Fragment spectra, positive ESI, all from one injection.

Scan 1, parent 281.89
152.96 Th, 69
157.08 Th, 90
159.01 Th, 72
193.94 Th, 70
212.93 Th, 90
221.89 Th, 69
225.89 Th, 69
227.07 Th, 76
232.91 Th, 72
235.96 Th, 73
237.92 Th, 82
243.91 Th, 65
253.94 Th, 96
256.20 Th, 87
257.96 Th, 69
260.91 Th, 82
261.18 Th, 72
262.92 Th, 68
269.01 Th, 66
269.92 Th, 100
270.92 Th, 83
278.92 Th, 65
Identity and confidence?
Likely inorganic or metal-containing ion. Elutes at 1063 s.

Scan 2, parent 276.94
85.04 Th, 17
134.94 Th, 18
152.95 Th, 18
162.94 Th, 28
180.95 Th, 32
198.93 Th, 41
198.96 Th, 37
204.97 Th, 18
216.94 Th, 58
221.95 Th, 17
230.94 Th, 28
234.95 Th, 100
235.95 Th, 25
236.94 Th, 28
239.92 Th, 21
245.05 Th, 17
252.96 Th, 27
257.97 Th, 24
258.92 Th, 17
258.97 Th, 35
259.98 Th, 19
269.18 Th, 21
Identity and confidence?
Likely inorganic or metal-containing ion. Elutes at 1064 s.

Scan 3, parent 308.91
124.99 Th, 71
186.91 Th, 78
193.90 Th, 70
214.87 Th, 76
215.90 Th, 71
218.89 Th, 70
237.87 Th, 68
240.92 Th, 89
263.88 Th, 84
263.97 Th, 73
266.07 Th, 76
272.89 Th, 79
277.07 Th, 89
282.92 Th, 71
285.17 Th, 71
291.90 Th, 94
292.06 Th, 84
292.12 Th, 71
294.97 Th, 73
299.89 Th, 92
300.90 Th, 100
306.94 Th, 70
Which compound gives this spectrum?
Likely inorganic or metal-containing ion. Elutes at 1081 s.

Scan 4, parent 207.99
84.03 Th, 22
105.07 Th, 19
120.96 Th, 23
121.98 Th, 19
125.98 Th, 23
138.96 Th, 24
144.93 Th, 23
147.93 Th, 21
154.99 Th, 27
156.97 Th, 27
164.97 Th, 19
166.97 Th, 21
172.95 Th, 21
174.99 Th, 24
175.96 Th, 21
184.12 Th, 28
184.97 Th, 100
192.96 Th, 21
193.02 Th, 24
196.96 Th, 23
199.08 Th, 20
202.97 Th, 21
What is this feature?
Likely inorganic or metal-containing ion. Elutes at 1083 s.

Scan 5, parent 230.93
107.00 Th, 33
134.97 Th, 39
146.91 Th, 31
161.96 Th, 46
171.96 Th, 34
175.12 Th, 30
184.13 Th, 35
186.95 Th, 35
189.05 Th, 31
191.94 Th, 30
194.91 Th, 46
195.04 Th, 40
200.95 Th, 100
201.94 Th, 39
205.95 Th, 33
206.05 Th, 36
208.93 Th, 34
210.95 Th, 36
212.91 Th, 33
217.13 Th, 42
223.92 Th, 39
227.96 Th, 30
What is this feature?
Likely inorganic or metal-containing ion. Elutes at 1084 s.

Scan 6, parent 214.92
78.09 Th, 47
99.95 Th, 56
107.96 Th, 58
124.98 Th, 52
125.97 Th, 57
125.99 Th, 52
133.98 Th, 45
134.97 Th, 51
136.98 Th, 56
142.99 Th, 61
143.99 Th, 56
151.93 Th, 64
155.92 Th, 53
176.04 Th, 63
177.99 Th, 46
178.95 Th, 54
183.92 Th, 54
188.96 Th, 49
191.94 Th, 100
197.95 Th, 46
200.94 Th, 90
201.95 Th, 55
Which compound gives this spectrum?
Likely inorganic or metal-containing ion. Elutes at 1089 s.

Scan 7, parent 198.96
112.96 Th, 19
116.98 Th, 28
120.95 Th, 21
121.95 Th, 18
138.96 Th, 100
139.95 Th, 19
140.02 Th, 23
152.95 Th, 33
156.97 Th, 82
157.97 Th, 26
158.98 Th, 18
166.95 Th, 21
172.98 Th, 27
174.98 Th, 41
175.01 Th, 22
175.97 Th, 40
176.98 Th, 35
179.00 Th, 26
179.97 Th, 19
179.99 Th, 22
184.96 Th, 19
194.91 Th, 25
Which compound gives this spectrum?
Likely inorganic or metal-containing ion. Elutes at 1093 s.

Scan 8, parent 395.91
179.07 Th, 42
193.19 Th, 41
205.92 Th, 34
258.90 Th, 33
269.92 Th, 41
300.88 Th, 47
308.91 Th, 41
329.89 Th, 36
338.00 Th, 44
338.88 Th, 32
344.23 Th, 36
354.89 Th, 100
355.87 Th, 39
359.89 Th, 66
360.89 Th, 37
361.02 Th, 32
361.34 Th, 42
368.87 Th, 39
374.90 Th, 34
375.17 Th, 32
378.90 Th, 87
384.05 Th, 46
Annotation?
Likely inorganic or metal-containing ion. Elutes at 1094 s.

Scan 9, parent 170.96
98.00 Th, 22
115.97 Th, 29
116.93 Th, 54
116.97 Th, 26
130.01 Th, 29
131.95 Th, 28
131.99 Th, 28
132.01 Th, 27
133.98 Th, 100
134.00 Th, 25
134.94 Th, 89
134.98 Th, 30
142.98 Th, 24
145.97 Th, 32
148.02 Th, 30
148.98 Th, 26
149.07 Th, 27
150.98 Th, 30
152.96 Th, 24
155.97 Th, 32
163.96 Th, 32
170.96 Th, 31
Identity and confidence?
Likely inorganic or metal-containing ion. Elutes at 1095 s.

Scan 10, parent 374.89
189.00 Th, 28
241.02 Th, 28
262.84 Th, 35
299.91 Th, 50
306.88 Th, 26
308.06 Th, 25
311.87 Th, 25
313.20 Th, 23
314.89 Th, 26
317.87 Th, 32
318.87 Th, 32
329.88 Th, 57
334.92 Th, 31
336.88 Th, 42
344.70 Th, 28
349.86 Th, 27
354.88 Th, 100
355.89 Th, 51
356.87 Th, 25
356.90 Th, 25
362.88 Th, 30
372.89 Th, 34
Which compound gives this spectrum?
Likely inorganic or metal-containing ion. Elutes at 1098 s.

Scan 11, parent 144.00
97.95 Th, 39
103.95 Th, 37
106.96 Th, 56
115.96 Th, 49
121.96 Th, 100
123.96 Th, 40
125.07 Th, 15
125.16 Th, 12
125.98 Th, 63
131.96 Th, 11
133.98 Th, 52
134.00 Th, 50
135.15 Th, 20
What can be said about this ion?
Likely inorganic or metal-containing ion. Elutes at 1099 s.

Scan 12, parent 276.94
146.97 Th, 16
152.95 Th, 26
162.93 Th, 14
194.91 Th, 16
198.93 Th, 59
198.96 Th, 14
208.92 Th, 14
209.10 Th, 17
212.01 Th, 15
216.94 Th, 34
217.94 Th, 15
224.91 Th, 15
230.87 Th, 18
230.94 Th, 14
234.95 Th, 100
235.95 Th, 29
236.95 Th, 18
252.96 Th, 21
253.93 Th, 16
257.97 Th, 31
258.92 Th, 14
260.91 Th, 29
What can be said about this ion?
Likely inorganic or metal-containing ion. Elutes at 1105 s.

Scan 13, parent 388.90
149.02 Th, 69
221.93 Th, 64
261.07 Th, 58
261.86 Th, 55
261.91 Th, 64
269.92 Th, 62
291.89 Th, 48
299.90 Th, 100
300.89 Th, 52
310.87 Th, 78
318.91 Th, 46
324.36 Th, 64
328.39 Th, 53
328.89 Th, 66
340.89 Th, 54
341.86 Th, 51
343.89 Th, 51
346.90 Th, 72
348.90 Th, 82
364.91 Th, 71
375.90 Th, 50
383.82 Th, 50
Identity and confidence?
Likely inorganic or metal-containing ion. Elutes at 1109 s.

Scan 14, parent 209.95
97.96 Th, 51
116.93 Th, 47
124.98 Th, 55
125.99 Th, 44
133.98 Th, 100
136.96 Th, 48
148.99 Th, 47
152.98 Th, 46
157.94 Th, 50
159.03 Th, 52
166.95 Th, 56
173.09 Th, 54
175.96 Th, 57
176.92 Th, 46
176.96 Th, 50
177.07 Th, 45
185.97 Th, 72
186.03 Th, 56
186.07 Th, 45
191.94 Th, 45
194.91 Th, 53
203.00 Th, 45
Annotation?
Likely inorganic or metal-containing ion. Elutes at 1121 s.

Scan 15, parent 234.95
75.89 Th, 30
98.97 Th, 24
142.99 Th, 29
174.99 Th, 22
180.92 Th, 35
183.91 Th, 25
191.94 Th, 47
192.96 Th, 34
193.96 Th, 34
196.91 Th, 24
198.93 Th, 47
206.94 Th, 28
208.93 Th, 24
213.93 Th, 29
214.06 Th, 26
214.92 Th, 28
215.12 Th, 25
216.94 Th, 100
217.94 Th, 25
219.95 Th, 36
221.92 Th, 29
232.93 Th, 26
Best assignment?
Likely inorganic or metal-containing ion. Elutes at 1129 s.

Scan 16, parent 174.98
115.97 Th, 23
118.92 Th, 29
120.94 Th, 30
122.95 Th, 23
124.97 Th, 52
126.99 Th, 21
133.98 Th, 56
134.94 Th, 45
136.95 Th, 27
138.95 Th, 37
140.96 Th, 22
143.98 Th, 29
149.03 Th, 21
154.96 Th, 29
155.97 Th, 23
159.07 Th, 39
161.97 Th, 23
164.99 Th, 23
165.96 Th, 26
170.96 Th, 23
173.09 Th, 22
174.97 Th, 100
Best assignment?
Likely inorganic or metal-containing ion. Elutes at 1132 s.

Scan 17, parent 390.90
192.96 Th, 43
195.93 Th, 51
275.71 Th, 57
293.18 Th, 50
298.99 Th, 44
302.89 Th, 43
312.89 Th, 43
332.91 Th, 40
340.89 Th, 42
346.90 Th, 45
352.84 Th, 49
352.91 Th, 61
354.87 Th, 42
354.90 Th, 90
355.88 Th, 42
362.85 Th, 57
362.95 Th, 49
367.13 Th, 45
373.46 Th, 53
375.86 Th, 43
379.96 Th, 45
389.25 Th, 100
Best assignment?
Likely inorganic or metal-containing ion. Elutes at 1132 s.

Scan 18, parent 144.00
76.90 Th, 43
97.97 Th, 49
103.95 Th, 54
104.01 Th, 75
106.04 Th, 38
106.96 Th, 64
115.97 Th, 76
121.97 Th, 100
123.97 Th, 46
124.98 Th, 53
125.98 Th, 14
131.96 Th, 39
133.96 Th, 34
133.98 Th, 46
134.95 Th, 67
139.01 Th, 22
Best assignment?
Likely inorganic or metal-containing ion. Elutes at 1136 s.

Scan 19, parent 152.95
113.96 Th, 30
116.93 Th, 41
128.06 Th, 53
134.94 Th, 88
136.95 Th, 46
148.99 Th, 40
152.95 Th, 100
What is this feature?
Likely inorganic or metal-containing ion. Elutes at 1144 s.

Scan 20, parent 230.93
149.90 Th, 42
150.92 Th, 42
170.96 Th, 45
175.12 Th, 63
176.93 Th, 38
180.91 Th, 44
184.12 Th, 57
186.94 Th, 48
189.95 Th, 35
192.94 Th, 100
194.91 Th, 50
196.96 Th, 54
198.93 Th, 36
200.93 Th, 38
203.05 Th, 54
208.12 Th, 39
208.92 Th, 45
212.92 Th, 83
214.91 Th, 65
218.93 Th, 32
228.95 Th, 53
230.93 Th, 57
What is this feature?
Likely inorganic or metal-containing ion. Elutes at 1147 s.

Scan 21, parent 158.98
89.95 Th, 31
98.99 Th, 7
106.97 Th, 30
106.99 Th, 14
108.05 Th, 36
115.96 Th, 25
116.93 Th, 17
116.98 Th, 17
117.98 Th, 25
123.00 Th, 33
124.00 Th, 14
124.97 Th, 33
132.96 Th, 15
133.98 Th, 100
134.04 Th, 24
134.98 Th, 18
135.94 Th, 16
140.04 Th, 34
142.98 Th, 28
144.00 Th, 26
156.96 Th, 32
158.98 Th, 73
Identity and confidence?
Likely inorganic or metal-containing ion. Elutes at 1149 s.

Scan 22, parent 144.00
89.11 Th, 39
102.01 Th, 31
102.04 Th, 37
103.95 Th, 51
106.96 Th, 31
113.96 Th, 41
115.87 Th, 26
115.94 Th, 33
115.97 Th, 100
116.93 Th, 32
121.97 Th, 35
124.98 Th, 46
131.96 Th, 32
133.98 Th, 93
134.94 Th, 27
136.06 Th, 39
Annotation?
Likely inorganic or metal-containing ion. Elutes at 1159 s.

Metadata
MS platform: maXis
Dose: 2 mg per 100 uL
Material: plant feed
Run type: medium control
Study: Autism MIA mouse model 20140808
